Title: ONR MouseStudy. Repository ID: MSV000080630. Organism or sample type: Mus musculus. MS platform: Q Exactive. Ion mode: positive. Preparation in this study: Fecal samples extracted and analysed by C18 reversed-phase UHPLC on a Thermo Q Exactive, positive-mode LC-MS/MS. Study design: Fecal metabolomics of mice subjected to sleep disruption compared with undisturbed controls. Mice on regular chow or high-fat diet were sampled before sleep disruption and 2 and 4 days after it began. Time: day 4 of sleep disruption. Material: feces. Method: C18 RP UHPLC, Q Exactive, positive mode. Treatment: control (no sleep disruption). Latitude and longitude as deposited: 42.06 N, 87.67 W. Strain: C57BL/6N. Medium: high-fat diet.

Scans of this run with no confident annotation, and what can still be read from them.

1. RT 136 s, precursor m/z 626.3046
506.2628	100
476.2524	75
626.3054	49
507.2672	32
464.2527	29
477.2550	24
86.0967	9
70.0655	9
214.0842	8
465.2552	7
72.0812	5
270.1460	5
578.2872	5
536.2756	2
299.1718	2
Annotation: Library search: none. No formula scored well. Losses from the precursor: C6H10O5 to 464.2527. By mass alone: 86.0967 C5H12N+, 72.0812 C4H10N+, 70.0655 C4H8N+.

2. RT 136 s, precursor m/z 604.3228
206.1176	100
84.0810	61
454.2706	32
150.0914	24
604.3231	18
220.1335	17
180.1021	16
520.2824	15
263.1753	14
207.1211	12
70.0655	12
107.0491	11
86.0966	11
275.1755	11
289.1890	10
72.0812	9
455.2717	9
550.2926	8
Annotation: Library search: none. Candidate ion formulas, none certain: C31H46N3O9+ (100% of fragment height). By mass alone: 86.0966 C5H12N+, 84.0810 C5H10N+, 72.0812 C4H10N+, 70.0655 C4H8N+. Possible markers: 84.0810 (lysine or pipecolate immonium).

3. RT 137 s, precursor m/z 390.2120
242.1752	100	C13H24NO3+ loss of C5H8O5
224.1648	86	C13H22NO2+ loss of C5H10O6
149.0235	85	C8H5O3+
390.2117	35	C18H32NO8+ (precursor)
288.1802	30	C14H26NO5+ loss of C4H6O3
86.0966	26	C5H12N+
72.0811	16	C4H10N+
270.1697	16	C14H24NO4+ loss of C4H8O4
372.2016	15	C18H30NO7+ loss of H2O
70.0655	12	C4H8N+
206.1543	12	C13H20NO+ loss of C5H12O7
243.1786	12
225.1681	10
71.0859	10	C5H11+
120.0811	10	C8H10N+
344.2069	10	C17H30NO6+ loss of CH2O2
290.1744	9	C17H24NO3+ loss of CH8O5
161.1326	9	C12H17+
Annotation: Best ion formula, uncertain: C18H32NO8+. The call may need more than this one scan.

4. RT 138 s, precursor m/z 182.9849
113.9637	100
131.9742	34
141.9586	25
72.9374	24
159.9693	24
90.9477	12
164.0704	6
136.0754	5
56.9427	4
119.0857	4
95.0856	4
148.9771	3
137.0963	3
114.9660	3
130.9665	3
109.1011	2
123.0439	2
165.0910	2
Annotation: Likely inorganic or metal-containing ion.

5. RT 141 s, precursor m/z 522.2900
89.0598	100
86.0965	72	C5H12N+
133.0860	52
70.0655	35	C4H8N+
72.0811	34	C4H10N+
120.0808	28	C8H10N+
90.0631	27
136.0758	26	C8H10NO+
134.0891	22
140.0681	18	C5H8N4O+•
84.0811	14	C5H10N+
129.1022	14	C6H13N2O+
110.0712	13	C5H8N3+
177.1126	11
74.0604	10	C3H8NO+
504.3126	9
84.0447	9	C4H6NO+
87.0442	9	C4H7O2+
Annotation: Best ion formula, uncertain: C25H40N5O7+. This scan alone may not settle the call.

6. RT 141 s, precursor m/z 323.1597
164.0707	100	C9H10NO2+ loss of C7H13NO3
182.0813	86	C9H12NO3+ loss of C7H11NO2
124.0757	26	C7H10NO+ loss of C9H13NO4
165.0742	11
136.0757	10	C8H10NO+ loss of C8H13NO4
183.0847	9
125.0792	2
Annotation: Best ion formula, uncertain: C16H23N2O5+.

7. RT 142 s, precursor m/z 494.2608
494.2627	100	C23H36N5O7+ (precursor)
86.0966	46	C5H12N+
72.0811	25	C4H10N+
70.0655	18	C4H8N+
110.0714	10	C5H8N3+
84.0808	8	C5H10N+
120.0808	7	C8H10N+
129.1023	6	C6H13N2O+
136.0759	6	C8H10NO+
185.1649	5	C10H21N2O+
130.0863	5	C6H12NO2+
84.0445	3	C4H6NO+
147.1138	3	C6H15N2O2+
173.1292	3	C8H17N2O2+
187.1078	2	C8H15N2O3+
101.0712	2	C4H9N2O+
104.0526	2
215.1389	2	C10H19N2O3+
Annotation: Best ion formula, uncertain: C23H36N5O7+. This scan alone may not settle the call.

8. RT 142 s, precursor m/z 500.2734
206.1177	100	C12H16NO2+
130.0863	80	C6H12NO2+
205.1337	31	C12H17N2O+
84.0809	29	C5H10N+
500.2797	26	C27H38N3O6+ (precursor)
86.0965	24	C5H12N+
130.1227	20	C7H16NO+
112.1121	17	C7H14N+
207.1205	16
70.0655	13	C4H8N+
128.1069	13	C7H14NO+
107.0491	13	C7H7O+
72.0810	12	C4H10N+
277.1907	10	C16H25N2O2+
334.2123	10	C18H28N3O3+ loss of C9H10O3
352.2235	10	C18H30N3O4+ loss of C9H8O2
220.1335	7	C13H18NO2+
223.1443	7	C12H19N2O2+
Annotation: Likely formula C27H37N3O6 ([M+H]+, ion C27H38N3O6+).
Structure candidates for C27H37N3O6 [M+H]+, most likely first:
- 0.15 O=C(CO)NCCCCN(CCCNC(=O)CCc1ccc(O)cc1)C(=O)CCc1ccc(O)cc1 (in silico)
- 0.85 other
